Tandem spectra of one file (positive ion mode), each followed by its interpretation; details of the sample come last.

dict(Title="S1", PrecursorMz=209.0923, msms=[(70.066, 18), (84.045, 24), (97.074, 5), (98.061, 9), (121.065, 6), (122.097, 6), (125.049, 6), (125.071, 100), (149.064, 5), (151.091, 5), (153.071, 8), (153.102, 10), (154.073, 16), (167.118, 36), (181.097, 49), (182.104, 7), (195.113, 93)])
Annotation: Tentative composition C10H13N2O3+. Retention time: 0.5 min.
Annotated peaks: 70.066 C4H8N+; 84.045 C4H6NO+; 98.061 C5H8NO+; 121.065 C8H9O+ (loss of C2H4N2O2); 122.097 C8H12N+ (loss of C2HNO3); 125.071 C6H9N2O+ (loss of C4H4O2); 153.102 C8H13N2O+ (loss of C2O2); 181.097 C9H13N2O2+ (loss of CO)
Candidates, with the chance of each: 1,7-diazatricyclo[7.3.0.03,7]dodecane-2,6,8-trione, O=C1C2CCC(=O)N2C(=O)C2CCCN12 as [M+H]+ 41%; Cyclo(Pro-Glu), O=C(O)CCC1NC(=O)C2CCCN2C1=O as [M+H-H2O]+ 10%; none of these 49%

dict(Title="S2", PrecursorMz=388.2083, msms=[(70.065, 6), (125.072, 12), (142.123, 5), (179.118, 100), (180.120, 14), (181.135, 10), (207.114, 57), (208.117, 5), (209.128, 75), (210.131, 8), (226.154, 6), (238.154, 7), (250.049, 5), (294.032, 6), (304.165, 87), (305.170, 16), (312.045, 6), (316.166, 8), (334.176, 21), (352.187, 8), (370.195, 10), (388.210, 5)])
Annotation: C17H30N3O7+; most likely C17H29N3O7 as [M+H]+. No structure assigned. Class: Carboxylic acids and derivatives. Retention time: 0.4 min.
Annotated peaks: 70.065 C4H8N+; 125.072 C6H9N2O+; 142.123 C8H16NO+; 179.118 C10H15N2O+; 181.135 C10H17N2O+; 207.114 C11H15N2O2+; 209.128 C11H17N2O2+; 238.154 C12H20N3O2+; 304.165 C16H22N3O3+ (loss of CH8O4); 316.166 C17H22N3O3+ (loss of H8O4); 334.176 C17H24N3O4+ (loss of 3 H2O); 352.187 C17H26N3O5+ (loss of 2 H2O); 388.210 C17H30N3O7+ (precursor)
Candidates for C17H29N3O7 [M+H]+, with the chance of each: O=C(CNCCCCC1NC(=O)C2CCCN2C1=O)C(O)C(O)C(O)CO (in silico) 20%; none of these 80%

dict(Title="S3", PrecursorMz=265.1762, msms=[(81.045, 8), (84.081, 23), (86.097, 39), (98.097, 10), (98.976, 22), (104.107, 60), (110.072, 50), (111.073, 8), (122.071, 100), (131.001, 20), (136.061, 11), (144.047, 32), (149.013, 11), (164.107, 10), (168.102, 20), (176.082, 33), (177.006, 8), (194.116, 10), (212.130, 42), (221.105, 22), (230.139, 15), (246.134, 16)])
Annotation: Neutral losses: H2O + NH3 to 230.139. Fragments with one fitting formula: 104.107 C5H14NO+, 98.097 C6H12N+, 86.097 C5H12N+, 84.081 C5H10N+. Retention time: 0.2 min.
